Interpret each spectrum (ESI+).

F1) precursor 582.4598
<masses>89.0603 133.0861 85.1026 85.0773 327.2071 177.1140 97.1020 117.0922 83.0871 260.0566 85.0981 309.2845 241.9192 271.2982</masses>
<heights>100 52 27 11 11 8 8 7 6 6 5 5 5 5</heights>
<ann>"C4H9O2+" "C6H13O3+" "" "" "" "" "C7H13+" "C6H13O2+" "" "" "" "" "" ""</ann>
Annotation?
Tentative composition C30H64NO9+. Another ion of the same compound would help confirm this. Eluted at 6.0 min.

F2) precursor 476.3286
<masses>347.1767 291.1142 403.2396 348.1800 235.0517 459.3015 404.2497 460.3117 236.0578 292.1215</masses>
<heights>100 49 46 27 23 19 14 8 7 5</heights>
<ann>"C20H28O3P+" "C16H20O3P+" "C24H36O3P+" "" "C12H12O3P+" "C28H44O3P+" "C24H37O3P+•" "" "" ""</ann>
Best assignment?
Tentatively bis(2,4-ditert-butylphenyl) hydrogen phosphite, CC(C)(C)c1ccc(OP(O)Oc2ccc(C(C)(C)C)cc2C(C)(C)C)c(C(C)(C)C)c1 (C28H43O3P, [M+NH4]+). Eluted at 6.1 min.
Chance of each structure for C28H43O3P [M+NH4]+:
  59% bis(2,4-ditert-butylphenyl) hydrogen phosphite, CC(C)(C)c1ccc(OP(O)Oc2ccc(C(C)(C)C)cc2C(C)(C)C)c(C(C)(C)C)c1
  41% other

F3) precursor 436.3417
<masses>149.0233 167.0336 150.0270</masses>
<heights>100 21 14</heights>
<ann>"C8H5O3+" "C8H7O4+" ""</ann>
What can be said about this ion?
C26H46NO4+; most likely C26H42O4 as [M+NH4]+. No structure assigned. Eluted at 6.1 min.
Chance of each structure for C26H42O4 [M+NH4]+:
  10% Dinonyl phthalate, CCCCCCCCCOC(=O)c1ccccc1C(=O)OCCCCCCCCC
  3% dinonan-2-yl benzene-1,3-dicarboxylate, CCCCCCCC(C)OC(=O)c1cccc(C(=O)OC(C)CCCCCCC)c1
  3% Di(2,6-dimethyl-4-heptyl) phthalate, CC(C)CC(CC(C)C)OC(=O)c1ccccc1C(=O)OC(CC(C)C)CC(C)C
  84% other

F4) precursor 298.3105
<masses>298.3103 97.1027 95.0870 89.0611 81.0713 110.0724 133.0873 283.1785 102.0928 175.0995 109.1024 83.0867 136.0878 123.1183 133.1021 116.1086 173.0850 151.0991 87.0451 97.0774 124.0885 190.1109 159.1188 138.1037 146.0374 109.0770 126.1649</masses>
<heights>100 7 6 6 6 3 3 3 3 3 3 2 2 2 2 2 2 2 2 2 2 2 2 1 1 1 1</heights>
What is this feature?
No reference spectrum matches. No confident formula. By mass alone: 97.0774 C5H9N2+, 87.0451 C4H7O2+, 83.0867 C6H11+. Eluted at 6.0 min.

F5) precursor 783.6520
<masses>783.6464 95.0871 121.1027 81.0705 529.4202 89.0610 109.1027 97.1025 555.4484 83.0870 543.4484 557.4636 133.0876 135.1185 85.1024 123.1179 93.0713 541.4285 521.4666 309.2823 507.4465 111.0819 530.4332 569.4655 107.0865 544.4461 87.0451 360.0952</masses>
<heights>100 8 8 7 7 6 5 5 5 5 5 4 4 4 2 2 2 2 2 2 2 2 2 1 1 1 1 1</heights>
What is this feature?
Ion formula C48H88NaO6+; adduct and structure open. Another ion of the same compound would help confirm this. Eluted at 6.1 min.

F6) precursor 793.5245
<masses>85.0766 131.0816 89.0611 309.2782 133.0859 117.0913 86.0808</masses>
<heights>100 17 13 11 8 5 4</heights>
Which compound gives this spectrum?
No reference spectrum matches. No confident formula. By mass alone: 131.0816 C5H11N2O2+, 85.0766 C4H9N2+. Eluted at 6.1 min.

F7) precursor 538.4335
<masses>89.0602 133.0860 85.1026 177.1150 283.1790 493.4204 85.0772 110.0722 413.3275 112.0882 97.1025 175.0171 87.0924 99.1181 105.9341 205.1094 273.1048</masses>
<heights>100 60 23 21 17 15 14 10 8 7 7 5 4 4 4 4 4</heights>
<ann>"" "" "" "" "C15H25NO4+•" "" "" "" "" "" "C7H13+" "" "" "C7H15+" "" "" ""</ann>
Annotation?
Tentative composition C28H60NO8+. Eluted at 6.0 min.

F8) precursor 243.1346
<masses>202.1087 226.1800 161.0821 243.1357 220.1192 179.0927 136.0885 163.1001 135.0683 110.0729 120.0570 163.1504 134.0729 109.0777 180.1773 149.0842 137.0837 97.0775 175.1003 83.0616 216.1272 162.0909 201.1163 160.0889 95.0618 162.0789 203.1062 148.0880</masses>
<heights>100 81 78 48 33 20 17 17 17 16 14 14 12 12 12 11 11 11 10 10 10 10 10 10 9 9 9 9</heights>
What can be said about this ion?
Ion formula C12H15N6+; adduct and structure open. Another ion of the same compound would help confirm this. Eluted at 6.0 min.

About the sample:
Study organism: Homo sapiens
Mass spectrometer: Q Exactive
Preparation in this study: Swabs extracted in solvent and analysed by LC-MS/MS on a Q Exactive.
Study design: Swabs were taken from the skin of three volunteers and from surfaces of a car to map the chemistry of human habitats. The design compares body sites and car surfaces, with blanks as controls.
Area: passenger
Material: car surface swab
Dataset: MS Group 3 through 3
